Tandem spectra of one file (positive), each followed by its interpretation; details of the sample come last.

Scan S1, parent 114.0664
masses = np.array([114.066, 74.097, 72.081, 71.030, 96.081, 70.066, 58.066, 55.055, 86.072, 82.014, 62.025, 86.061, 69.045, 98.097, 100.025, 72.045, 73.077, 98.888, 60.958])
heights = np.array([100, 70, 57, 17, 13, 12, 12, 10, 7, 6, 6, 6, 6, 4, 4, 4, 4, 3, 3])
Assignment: Ion formula probably C4H8N3O+. This spectrum alone may not be enough to confirm it. Some main peaks are unassigned, so the spectrum may be mixed. tR 282 s.

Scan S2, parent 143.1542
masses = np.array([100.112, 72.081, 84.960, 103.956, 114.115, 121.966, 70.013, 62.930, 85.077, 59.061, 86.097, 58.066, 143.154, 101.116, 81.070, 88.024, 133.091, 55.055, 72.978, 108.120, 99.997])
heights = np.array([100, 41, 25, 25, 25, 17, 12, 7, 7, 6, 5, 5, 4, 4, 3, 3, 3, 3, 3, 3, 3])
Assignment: Likely formula C8H18N2 ([M+H]+, ion C8H19N2+). tR 283 s.

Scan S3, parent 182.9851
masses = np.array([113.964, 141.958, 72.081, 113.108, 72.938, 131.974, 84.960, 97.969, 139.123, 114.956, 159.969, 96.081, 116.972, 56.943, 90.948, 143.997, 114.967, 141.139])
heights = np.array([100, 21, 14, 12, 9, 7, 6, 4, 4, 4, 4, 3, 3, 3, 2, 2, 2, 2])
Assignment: Likely inorganic or metal-containing ion. tR 289 s.

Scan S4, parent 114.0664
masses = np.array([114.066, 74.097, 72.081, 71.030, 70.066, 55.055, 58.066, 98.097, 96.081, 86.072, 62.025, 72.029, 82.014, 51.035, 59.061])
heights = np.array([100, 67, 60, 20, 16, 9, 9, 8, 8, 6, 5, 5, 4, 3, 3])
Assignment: Ion formula probably C4H8N3O+. This spectrum alone may not be enough to confirm it. Some main peaks are unassigned, so the spectrum may be mixed. tR 293 s.

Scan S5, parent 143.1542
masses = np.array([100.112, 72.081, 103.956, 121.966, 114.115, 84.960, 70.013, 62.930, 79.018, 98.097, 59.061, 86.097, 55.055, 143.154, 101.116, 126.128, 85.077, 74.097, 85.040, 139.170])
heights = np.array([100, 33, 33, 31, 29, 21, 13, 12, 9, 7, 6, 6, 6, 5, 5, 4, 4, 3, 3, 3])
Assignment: Assigned ions: 100.112 C6H14N+, 98.097 C6H12N+, 72.081 C4H10N+, 59.061 C2H7N2+. Likely formula C8H18N2 ([M+H]+, ion C8H19N2+). tR 294 s.

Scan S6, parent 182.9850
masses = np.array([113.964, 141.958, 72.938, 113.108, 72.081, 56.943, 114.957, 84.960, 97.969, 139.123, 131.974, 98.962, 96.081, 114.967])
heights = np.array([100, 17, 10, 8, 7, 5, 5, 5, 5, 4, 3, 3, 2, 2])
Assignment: Likely inorganic or metal-containing ion. tR 311 s.

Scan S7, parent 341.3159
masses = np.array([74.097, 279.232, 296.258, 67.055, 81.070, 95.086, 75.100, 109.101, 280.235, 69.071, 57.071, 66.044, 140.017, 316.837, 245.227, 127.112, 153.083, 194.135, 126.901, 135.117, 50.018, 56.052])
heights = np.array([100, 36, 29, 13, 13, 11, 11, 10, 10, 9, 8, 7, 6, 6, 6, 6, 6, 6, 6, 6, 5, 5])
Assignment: Ion formula probably C20H41N2O2+. Another ion of the same compound would help confirm this. tR 317 s.

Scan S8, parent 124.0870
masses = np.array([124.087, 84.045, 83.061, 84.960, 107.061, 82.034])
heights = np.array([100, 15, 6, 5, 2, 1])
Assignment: Ion formula probably C6H10N3+. tR 321 s.

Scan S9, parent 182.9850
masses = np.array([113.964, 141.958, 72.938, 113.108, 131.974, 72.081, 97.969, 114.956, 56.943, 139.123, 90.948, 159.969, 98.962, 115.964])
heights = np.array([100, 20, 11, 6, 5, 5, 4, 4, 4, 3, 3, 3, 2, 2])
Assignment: Likely inorganic or metal-containing ion. tR 322 s.

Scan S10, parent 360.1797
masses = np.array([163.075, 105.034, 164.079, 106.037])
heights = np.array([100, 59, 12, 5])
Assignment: Fragment formulas: 163.075 C10H11O2+, 105.034 C7H5O+. Tentatively Di(propylene glycol) dibenzoate, CC(COCC(C)OC(=O)c1ccccc1)OC(=O)c1ccccc1 (C20H22O5, [M+NH4]+). Likely class: Benzene and substituted derivatives. tR 327 s.
Chance of each structure for C20H22O5 [M+NH4]+: 0.63 Di(propylene glycol) dibenzoate, CC(COCC(C)OC(=O)c1ccccc1)OC(=O)c1ccccc1 | 0.14 2-(2-benzoyloxypropoxy)propyl benzoate, CC(COC(=O)c1ccccc1)OCC(C)OC(=O)c1ccccc1 | 0.06 2-(1-benzoyloxypropan-2-yloxy)propyl benzoate, CC(COC(=O)c1ccccc1)OC(C)COC(=O)c1ccccc1 | 0.04 3-(3-benzoyloxypropoxy)propyl benzoate, O=C(OCCCOCCCOC(=O)c1ccccc1)c1ccccc1 | 0.13 other

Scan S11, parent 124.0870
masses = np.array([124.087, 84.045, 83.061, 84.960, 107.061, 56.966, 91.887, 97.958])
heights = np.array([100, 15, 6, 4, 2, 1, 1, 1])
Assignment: Ion formula probably C6H10N3+. tR 333 s.

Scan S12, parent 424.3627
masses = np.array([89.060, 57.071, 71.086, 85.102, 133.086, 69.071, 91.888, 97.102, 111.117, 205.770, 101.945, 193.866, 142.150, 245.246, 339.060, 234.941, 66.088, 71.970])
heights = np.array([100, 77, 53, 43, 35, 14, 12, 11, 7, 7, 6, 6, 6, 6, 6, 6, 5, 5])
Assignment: [M+NH4]+ of C22H46O6; a weak lead is Laureth-5, CCCCCCCCCCCCOCCOCCOCCOCCOCCO or something close to it. Likely class: Organooxygen compounds. tR 341 s.
Chance of each structure for C22H46O6 [M+NH4]+: 0.55 Laureth-5, CCCCCCCCCCCCOCCOCCOCCOCCOCCO | 0.05 CCCCCCCCC(C)CCOCCOCCOCCOCCOCCO | 0.04 CCCCCCC(C)CCCCOCCOCCOCCOCCOCCO | 0.04 CCCCCC(C)CCCCCOCCOCCOCCOCCOCCO | 0.32 other

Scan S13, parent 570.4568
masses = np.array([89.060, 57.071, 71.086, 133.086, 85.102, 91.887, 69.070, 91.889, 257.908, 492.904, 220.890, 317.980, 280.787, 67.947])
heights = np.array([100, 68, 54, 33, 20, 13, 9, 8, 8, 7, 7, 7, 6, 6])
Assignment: [M+NH4]+ of C29H60O9; a weak lead is CCCCCCCCCCCCCOCCOCCOCCOCCOCCOCCOCCOCCO or something close to it. Likely class: Organooxygen compounds. tR 350 s.
Chance of each structure for C29H60O9 [M+NH4]+: 0.52 CCCCCCCCCCCCCOCCOCCOCCOCCOCCOCCOCCOCCO | 0.05 CC(C)CCCCCCCCCCOCCOCCOCCOCCOCCOCCOCCOCCO | 0.04 CCCCCCCCCCCC(C)OCCOCCOCCOCCOCCOCCOCCOCCO | 0.39 other

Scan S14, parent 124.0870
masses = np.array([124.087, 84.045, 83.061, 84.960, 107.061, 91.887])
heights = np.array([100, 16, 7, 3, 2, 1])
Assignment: Ion formula probably C6H10N3+. tR 355 s.

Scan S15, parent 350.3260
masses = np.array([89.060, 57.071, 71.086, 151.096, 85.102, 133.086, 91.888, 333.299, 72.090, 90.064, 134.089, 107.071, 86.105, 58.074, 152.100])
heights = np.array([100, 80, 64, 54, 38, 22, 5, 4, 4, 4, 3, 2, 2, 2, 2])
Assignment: [M+NH4]+ of C19H40O4; a weak lead is 2-[2-(2-tridecoxyethoxy)ethoxy]ethanol, CCCCCCCCCCCCCOCCOCCOCCO or something close to it. tR 367 s.
Chance of each structure for C19H40O4 [M+NH4]+: 0.58 2-[2-(2-tridecoxyethoxy)ethoxy]ethanol, CCCCCCCCCCCCCOCCOCCOCCO | 0.07 2-[2-[2-(11-methyldodecoxy)ethoxy]ethoxy]ethanol, CC(C)CCCCCCCCCCOCCOCCOCCO | 0.35 other

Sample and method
Organism or sample type: Homo sapiens
Mass spectrometer: Q Exactive
Study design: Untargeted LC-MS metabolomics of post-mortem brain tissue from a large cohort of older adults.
This injection: material: brain tissue
Project: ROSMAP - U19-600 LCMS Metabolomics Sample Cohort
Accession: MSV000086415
